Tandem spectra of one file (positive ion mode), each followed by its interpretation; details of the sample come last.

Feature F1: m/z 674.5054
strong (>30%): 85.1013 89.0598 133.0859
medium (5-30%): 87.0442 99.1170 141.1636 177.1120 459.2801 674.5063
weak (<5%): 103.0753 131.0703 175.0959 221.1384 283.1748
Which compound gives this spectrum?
[M+NH4]+ of C33H68O12; a weak lead is CCCCCCCCCCCOCCOCCOCCOCCOCCOCCOCCOCCOCCOCCOCCO or something close to it. Likely class: Organooxygen compounds. Elutes at 306 s.
Peaks:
  674.5063 C33H72NO12+ (precursor)
  459.2801 C20H43O11+
  177.1120 C8H17O4+
  141.1636 C10H21+
  133.0859 C6H13O3+
  99.1170 C7H15+
  89.0598 C4H9O2+
  87.0442 C4H7O2+
  85.1013 C6H13+
Chance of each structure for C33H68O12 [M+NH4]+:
  CCCCCCCCCCCOCCOCCOCCOCCOCCOCCOCCOCCOCCOCCOCCO, p=0.60
  something else, p=0.40

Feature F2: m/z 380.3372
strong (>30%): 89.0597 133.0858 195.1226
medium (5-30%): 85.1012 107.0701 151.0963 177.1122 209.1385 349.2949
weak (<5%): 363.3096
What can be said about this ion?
[M+NH4]+ of C20H42O5; a weak lead is 3,6,9,12-Tetraoxatetracosan-1-ol, CCCCCCCCCCCCOCCOCCOCCOCCO or something close to it. Likely class: Organooxygen compounds. Elutes at 323 s.
Peaks:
  363.3096 C20H43O5+
  349.2949 C19H41O5+
  209.1385 C9H21O5+
  195.1226 C8H19O5+
  151.0963 C6H15O4+
  107.0701 C4H11O3+
  85.1012 C6H13+
Chance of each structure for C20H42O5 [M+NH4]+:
  3,6,9,12-Tetraoxatetracosan-1-ol, CCCCCCCCCCCCOCCOCCOCCOCCO, p=0.68
  2-[2-[2-(2-dodecan-2-yloxyethoxy)ethoxy]ethoxy]ethanol, CCCCCCCCCCC(C)OCCOCCOCCOCCO, p=0.09
  2-[2-[2-(2-dodecan-3-yloxyethoxy)ethoxy]ethoxy]ethanol, CCCCCCCCCC(CC)OCCOCCOCCOCCO, p=0.06
  something else, p=0.17

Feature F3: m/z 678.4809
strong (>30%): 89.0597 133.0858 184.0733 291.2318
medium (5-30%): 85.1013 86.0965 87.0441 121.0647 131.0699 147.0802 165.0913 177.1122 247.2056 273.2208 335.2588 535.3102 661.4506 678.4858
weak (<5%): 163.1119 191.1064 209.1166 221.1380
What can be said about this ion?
Low-mass fragments fit 89.0597 C4H9O2+, 87.0441 C4H7O2+, 86.0965 C5H12N+, 85.1013 C6H13+. Commonly read as 89.0597 (polyethylene glycol unit), though other structures fit. Elutes at 322 s.

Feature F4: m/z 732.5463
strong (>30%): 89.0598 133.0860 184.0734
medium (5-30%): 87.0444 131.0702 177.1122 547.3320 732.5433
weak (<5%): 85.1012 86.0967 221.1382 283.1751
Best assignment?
Low-mass fragments fit 133.0860 C6H13O3+, 89.0598 C4H9O2+, 87.0444 C4H7O2+. Commonly read as 133.0860 (polyethylene glycol unit), 89.0598 (polyethylene glycol unit), though other structures fit. Elutes at 313 s.

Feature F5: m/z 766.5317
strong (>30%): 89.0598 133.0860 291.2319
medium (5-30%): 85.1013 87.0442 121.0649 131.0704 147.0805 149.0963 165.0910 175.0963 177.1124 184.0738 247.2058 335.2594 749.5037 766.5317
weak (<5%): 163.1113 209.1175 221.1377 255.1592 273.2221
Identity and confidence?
[M+NH4]+ of C39H72O13; a weak lead is CCCCCCCCCc1ccc(OCCOCCOCCOCCOCCOCCOCCOCCOCCOCCOCCOCCO)cc1 or something close to it. Elutes at 320 s.
Peaks:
  766.5317 C39H76NO13+ (precursor)
  749.5037 C39H73O13+
  335.2594 C21H35O3+
  291.2319 C19H31O2+
  273.2221 C19H29O+
  247.2058 C17H27O+
  177.1124 C8H17O4+
  175.0963 C8H15O4+
  165.0910 C10H13O2+
  163.1113 C11H15O+
  149.0963 C10H13O+
  147.0805 C10H11O+
  133.0860 C6H13O3+
  131.0704 C6H11O3+
  121.0649 C8H9O+
  89.0598 C4H9O2+
  87.0442 C4H7O2+
  85.1013 C6H13+
Chance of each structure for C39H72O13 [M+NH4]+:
  CCCCCCCCCc1ccc(OCCOCCOCCOCCOCCOCCOCCOCCOCCOCCOCCOCCO)cc1, p=0.33
  CCCCCCC(C)(C)c1ccc(OCCOCCOCCOCCOCCOCCOCCOCCOCCOCCOCCOCCO)cc1, p=0.04
  something else, p=0.63

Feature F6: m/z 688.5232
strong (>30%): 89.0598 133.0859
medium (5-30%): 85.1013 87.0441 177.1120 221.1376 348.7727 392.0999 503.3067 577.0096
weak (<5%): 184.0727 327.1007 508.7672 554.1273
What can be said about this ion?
Likely formula C34H70O12 ([M+NH4]+, ion C34H74NO12+). Likely class: Organooxygen compounds. Elutes at 316 s.
Peaks:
  503.3067 C22H47O12+
  221.1376 C10H21O5+
  177.1120 C8H17O4+
  133.0859 C6H13O3+
  89.0598 C4H9O2+
  87.0441 C4H7O2+
  85.1013 C6H13+
Chance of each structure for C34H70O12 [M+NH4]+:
  CCCCCCCCCCCCOCCOCCOCCOCCOCCOCCOCCOCCOCCOCCOCCO, p=0.36
  CCCCCCCCCCC(C)OCCOCCOCCOCCOCCOCCOCCOCCOCCOCCOCCO (in silico), p=0.04
  something else, p=0.60

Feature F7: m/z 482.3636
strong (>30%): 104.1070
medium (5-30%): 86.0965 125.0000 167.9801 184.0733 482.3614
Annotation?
Likely the lipid LPC O-16:0 (C24H52NO6P, [M+H]+). Elutes at 303 s.
Peaks:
  482.3614 C24H53NO6P+ (precursor)
  184.0733 C5H15NO4P+
  125.0000 C2H6O4P+
  104.1070 C5H14NO+
  86.0965 C5H12N+

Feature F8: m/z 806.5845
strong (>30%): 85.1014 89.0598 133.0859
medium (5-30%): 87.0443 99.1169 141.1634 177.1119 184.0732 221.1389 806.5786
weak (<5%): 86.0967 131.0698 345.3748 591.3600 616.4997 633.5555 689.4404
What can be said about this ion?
Likely formula C39H80O15 ([M+NH4]+, ion C39H84NO15+). Elutes at 304 s.
Peaks:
  806.5786 C39H84NO15+ (precursor)
  591.3600 C26H55O14+
  221.1389 C10H21O5+
  177.1119 C8H17O4+
  141.1634 C10H21+
  133.0859 C6H13O3+
  131.0698 C6H11O3+
  99.1169 C7H15+
  89.0598 C4H9O2+
  87.0443 C4H7O2+
  85.1014 C6H13+
Chance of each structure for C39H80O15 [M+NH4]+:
  CCCCCCCCCCCOCCOCCOCCOCCOCCOCCOCCOCCOCCOCCOCCOCCOCCOCCO, p=0.40
  something else, p=0.60

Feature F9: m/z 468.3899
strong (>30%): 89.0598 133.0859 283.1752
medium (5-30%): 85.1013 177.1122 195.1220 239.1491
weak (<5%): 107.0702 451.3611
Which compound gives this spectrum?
Likely formula C24H50O7 ([M+NH4]+, ion C24H54NO7+). Likely class: Organooxygen compounds. Elutes at 320 s.
Peaks:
  451.3611 C24H51O7+
  283.1752 C12H27O7+
  239.1491 C10H23O6+
  195.1220 C8H19O5+
  85.1013 C6H13+
Chance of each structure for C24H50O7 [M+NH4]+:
  Hexaethylene glycol monododecyl ether, CCCCCCCCCCCCOCCOCCOCCOCCOCCOCCO, p=0.38
  CCCCCCCCCCC(C)OCCOCCOCCOCCOCCOCCO (in silico), p=0.05
  something else, p=0.57

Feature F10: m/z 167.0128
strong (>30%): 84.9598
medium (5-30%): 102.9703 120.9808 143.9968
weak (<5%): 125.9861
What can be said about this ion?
Reads as inorganic or metal-containing ion. Elutes at 304 s.

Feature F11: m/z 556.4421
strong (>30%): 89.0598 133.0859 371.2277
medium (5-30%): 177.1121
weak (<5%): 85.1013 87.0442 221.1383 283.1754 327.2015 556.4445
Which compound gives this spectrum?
[M+NH4]+ of C28H58O9; probably Octaethylene glycol monododecyl ether, CCCCCCCCCCCCOCCOCCOCCOCCOCCOCCOCCOCCO or a near isomer. Likely class: Organooxygen compounds. Elutes at 317 s.
Peaks:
  556.4445 C28H62NO9+ (precursor)
  371.2277 C16H35O9+
  327.2015 C14H31O8+
  283.1754 C12H27O7+
  177.1121 C8H17O4+
  133.0859 C6H13O3+
  89.0598 C4H9O2+
  85.1013 C6H13+
Chance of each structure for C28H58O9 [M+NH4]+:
  Octaethylene glycol monododecyl ether, CCCCCCCCCCCCOCCOCCOCCOCCOCCOCCOCCOCCO, p=0.75
  something else, p=0.25

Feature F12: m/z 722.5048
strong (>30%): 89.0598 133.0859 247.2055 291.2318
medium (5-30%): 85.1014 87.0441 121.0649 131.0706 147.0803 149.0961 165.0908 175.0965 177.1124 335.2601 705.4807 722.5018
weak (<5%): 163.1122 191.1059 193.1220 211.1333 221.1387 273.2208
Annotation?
[M+NH4]+ of C37H68O12; a weak lead is CCCCCCCCCc1ccc(OCCOCCOCCOCCOCCOCCOCCOCCOCCOCCOCCO)cc1 or something close to it. Likely class: Phenol ethers. Elutes at 321 s.
Peaks:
  722.5018 C37H72NO12+ (precursor)
  705.4807 C37H69O12+
  291.2318 C19H31O2+
  273.2208 C19H29O+
  247.2055 C17H27O+
  221.1387 C10H21O5+
  177.1124 C8H17O4+
  175.0965 C8H15O4+
  165.0908 C10H13O2+
  163.1122 C11H15O+
  149.0961 C10H13O+
  147.0803 C10H11O+
  133.0859 C6H13O3+
  131.0706 C6H11O3+
  121.0649 C8H9O+
  89.0598 C4H9O2+
  87.0441 C4H7O2+
  85.1014 C6H13+
Chance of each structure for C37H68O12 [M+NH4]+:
  CCCCCCCCCc1ccc(OCCOCCOCCOCCOCCOCCOCCOCCOCCOCCOCCO)cc1, p=0.37
  CCCCCCC(C)(C)c1ccc(OCCOCCOCCOCCOCCOCCOCCOCCOCCOCCOCCO)cc1, p=0.11
  CCC(C)CCC(CC)c1ccc(OCCOCCOCCOCCOCCOCCOCCOCCOCCOCCOCCO)cc1, p=0.06
  something else, p=0.46

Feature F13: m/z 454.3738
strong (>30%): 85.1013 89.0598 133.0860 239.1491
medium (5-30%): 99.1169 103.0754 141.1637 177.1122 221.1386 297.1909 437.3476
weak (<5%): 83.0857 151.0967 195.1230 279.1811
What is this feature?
Likely formula C23H48O7 ([M+NH4]+, ion C23H52NO7+). Likely class: Organooxygen compounds. Elutes at 320 s.
Peaks:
  437.3476 C23H49O7+
  297.1909 C13H29O7+
  239.1491 C10H23O6+
  221.1386 C10H21O5+
  195.1230 C8H19O5+
  177.1122 C8H17O4+
  151.0967 C6H15O4+
  141.1637 C10H21+
  133.0860 C6H13O3+
  103.0754 C5H11O2+
  99.1169 C7H15+
  89.0598 C4H9O2+
  85.1013 C6H13+
Chance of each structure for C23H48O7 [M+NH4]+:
  CCCCCCCCCCCOCCOCCOCCOCCOCCOCCO, p=0.10
  CCCCCCCCCCOCC(C)OCCOCCOCCOCCOCCO (in silico), p=0.10
  something else, p=0.80

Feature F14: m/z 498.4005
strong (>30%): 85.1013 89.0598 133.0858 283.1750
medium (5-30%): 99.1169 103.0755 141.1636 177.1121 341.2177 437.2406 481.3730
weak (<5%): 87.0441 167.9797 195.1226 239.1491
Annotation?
[M+NH4]+ of C25H52O8; a weak lead is CCCCCCCCCCCOCCOCCOCCOCCOCCOCCOCCO or something close to it. Likely class: Organooxygen compounds. Elutes at 311 s.
Peaks:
  481.3730 C25H53O8+
  341.2177 C15H33O8+
  283.1750 C12H27O7+
  239.1491 C10H23O6+
  177.1121 C8H17O4+
  141.1636 C10H21+
  133.0858 C6H13O3+
  103.0755 C5H11O2+
  99.1169 C7H15+
  89.0598 C4H9O2+
  87.0441 C4H7O2+
  85.1013 C6H13+
Chance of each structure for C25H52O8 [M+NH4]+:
  CCCCCCCCCCCOCCOCCOCCOCCOCCOCCOCCO, p=0.52
  something else, p=0.48

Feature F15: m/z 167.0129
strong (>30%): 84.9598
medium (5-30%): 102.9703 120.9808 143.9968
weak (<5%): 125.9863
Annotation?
Reads as inorganic or metal-containing ion. Elutes at 312 s.

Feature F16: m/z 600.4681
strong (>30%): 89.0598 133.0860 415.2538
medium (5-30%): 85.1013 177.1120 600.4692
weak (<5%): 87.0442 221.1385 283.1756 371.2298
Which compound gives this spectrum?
[M+NH4]+ of C30H62O10; probably Polidocanol, CCCCCCCCCCCCOCCOCCOCCOCCOCCOCCOCCOCCOCCO or a near isomer. Likely class: Organooxygen compounds. Elutes at 316 s.
Peaks:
  600.4692 C30H66NO10+ (precursor)
  415.2538 C18H39O10+
  221.1385 C10H21O5+
  177.1120 C8H17O4+
  133.0860 C6H13O3+
  89.0598 C4H9O2+
  87.0442 C4H7O2+
  85.1013 C6H13+
Chance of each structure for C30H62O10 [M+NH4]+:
  Polidocanol, CCCCCCCCCCCCOCCOCCOCCOCCOCCOCCOCCOCCOCCO, p=0.72
  something else, p=0.28

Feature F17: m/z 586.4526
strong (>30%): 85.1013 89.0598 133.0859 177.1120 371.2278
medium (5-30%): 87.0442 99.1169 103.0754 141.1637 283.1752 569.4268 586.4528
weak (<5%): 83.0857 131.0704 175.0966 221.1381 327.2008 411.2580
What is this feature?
[M+NH4]+ of C29H60O10; a weak lead is CCCCCCCCCCCOCCOCCOCCOCCOCCOCCOCCOCCOCCO or something close to it. Likely class: Organooxygen compounds. Elutes at 316 s.
Peaks:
  586.4528 C29H64NO10+ (precursor)
  569.4268 C29H61O10+
  371.2278 C16H35O9+
  283.1752 C12H27O7+
  221.1381 C10H21O5+
  177.1120 C8H17O4+
  141.1637 C10H21+
  133.0859 C6H13O3+
  103.0754 C5H11O2+
  99.1169 C7H15+
  89.0598 C4H9O2+
  87.0442 C4H7O2+
  85.1013 C6H13+
Chance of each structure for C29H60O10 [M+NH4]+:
  CCCCCCCCCCCOCCOCCOCCOCCOCCOCCOCCOCCOCCO, p=0.68
  something else, p=0.32

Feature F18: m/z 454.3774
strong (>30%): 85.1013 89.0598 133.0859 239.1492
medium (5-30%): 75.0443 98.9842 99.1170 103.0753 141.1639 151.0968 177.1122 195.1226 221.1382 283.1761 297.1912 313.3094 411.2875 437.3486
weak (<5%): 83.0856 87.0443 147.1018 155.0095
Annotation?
Likely formula C23H48O7 ([M+NH4]+, ion C23H52NO7+). Likely class: Organooxygen compounds. Elutes at 314 s.
Peaks:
  437.3486 C23H49O7+
  313.3094 C20H41O2+
  297.1912 C13H29O7+
  283.1761 C12H27O7+
  239.1492 C10H23O6+
  221.1382 C10H21O5+
  195.1226 C8H19O5+
  177.1122 C8H17O4+
  151.0968 C6H15O4+
  141.1639 C10H21+
  133.0859 C6H13O3+
  103.0753 C5H11O2+
  99.1170 C7H15+
  89.0598 C4H9O2+
  87.0443 C4H7O2+
  85.1013 C6H13+
  75.0443 C3H7O2+
Chance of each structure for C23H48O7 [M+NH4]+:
  CCCCCCCCCCCOCCOCCOCCOCCOCCOCCO, p=0.10
  CCCCCCCCCCOCC(C)OCCOCCOCCOCCOCCO (in silico), p=0.10
  something else, p=0.80

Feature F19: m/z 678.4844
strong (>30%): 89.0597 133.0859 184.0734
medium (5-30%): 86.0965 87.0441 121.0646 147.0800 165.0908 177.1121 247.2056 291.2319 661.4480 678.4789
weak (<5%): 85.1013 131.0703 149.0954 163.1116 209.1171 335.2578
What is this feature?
Low-mass fragments fit 89.0597 C4H9O2+, 87.0441 C4H7O2+, 86.0965 C5H12N+. Commonly read as 89.0597 (polyethylene glycol unit), though other structures fit. Elutes at 319 s.

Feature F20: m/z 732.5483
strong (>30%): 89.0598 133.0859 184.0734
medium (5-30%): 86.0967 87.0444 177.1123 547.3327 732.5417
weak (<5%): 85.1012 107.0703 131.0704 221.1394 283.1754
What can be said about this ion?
Low-mass fragments fit 89.0598 C4H9O2+, 87.0444 C4H7O2+, 86.0967 C5H12N+. Commonly read as 89.0598 (polyethylene glycol unit), though other structures fit. Elutes at 311 s.

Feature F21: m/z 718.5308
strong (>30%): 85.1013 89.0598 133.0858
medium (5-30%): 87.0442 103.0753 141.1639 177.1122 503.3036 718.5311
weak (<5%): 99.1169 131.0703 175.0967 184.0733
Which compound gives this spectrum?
[M+NH4]+ of C35H72O13; a weak lead is CCCCCCCCCCCOCCOCCOCCOCCOCCOCCOCCOCCOCCOCCOCCOCCO or something close to it. Likely class: Organooxygen compounds. Elutes at 306 s.
Peaks:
  718.5311 C35H76NO13+ (precursor)
  503.3036 C22H47O12+
  177.1122 C8H17O4+
  175.0967 C8H15O4+
  141.1639 C10H21+
  133.0858 C6H13O3+
  131.0703 C6H11O3+
  103.0753 C5H11O2+
  99.1169 C7H15+
  89.0598 C4H9O2+
  87.0442 C4H7O2+
  85.1013 C6H13+
Chance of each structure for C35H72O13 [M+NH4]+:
  CCCCCCCCCCCOCCOCCOCCOCCOCCOCCOCCOCCOCCOCCOCCOCCO, p=0.65
  something else, p=0.35

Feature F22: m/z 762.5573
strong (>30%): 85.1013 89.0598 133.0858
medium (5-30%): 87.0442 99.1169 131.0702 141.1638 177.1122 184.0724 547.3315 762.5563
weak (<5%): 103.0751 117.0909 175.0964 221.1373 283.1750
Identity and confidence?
Best ion formula, uncertain: C37H80NO14+. Likely class: Organooxygen compounds. Elutes at 304 s.
Peaks:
  762.5563 C37H80NO14+ (precursor)
  547.3315 C24H51O13+
  283.1750 C12H27O7+
  177.1122 C8H17O4+
  175.0964 C8H15O4+
  141.1638 C10H21+
  133.0858 C6H13O3+
  131.0702 C6H11O3+
  117.0909 C6H13O2+
  99.1169 C7H15+
  89.0598 C4H9O2+
  87.0442 C4H7O2+
  85.1013 C6H13+
Chance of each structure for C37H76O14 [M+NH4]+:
  CCCCCCCCCCOCC(C)OCCOCCOCCOCCOCCOCCOCCOCCOCCOCCOCCOCCO (in silico), p=0.12
  CCCCCCCCCCCOCCOCCOCCOCCOCCOCCOCCOCCOCCOCCOCCOCCOCCO, p=0.03
  something else, p=0.85

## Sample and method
Species: Tunicata
Mass spectrometer: Q Exactive
Preparation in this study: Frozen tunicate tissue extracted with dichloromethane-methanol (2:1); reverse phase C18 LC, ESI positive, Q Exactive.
Run details: method: C18 reverse phase, ESI positive, Q Exactive; strain: Didemnum sp 006 RSA SPN Brightorangecrust; extract: dichloromethane-methanol (2:1); material: tunicate tissue
Data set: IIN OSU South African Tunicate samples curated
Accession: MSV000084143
